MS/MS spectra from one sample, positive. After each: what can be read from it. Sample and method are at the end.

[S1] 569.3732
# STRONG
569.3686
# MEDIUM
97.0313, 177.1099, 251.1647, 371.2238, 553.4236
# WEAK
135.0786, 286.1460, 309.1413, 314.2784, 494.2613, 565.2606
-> Tentative composition C30H58NaO4S2+. This ion alone may not settle the call. Observed at 407 s.

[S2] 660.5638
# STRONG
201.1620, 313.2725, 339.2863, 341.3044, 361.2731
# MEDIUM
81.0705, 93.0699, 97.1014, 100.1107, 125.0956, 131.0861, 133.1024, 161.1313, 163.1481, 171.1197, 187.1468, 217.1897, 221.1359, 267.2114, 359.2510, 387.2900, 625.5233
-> Tentative composition C41H74NO5+. Likely class: Glycerolipids. Estimated probability 0.89. Observed at 408 s.
Peaks: m/z 387.2900 C25H39O3+; m/z 361.2731 C23H37O3+; m/z 341.3044 C21H41O3+; m/z 313.2725 C19H37O3+; m/z 267.2114 C20H27+; m/z 187.1468 C14H19+; m/z 163.1481 C12H19+; m/z 161.1313 C12H17+; m/z 131.0861 C10H11+; m/z 125.0956 C8H13O+; m/z 97.1014 C7H13+; m/z 93.0699 C7H9+; m/z 81.0705 C6H9+

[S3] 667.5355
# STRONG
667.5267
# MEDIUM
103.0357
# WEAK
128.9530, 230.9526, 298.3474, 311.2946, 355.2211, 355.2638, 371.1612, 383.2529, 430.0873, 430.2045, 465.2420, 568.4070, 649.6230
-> Tentative composition C41H72NaO5+. This ion alone may not settle the call. Observed at 413 s.

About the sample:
Acquired on: 6560 Q-TOF LC/MS
Study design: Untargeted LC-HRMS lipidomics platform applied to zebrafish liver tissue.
Sample metadata: run type: pooled QC
Dataset: Lipidomics of zebrafish liver tissues
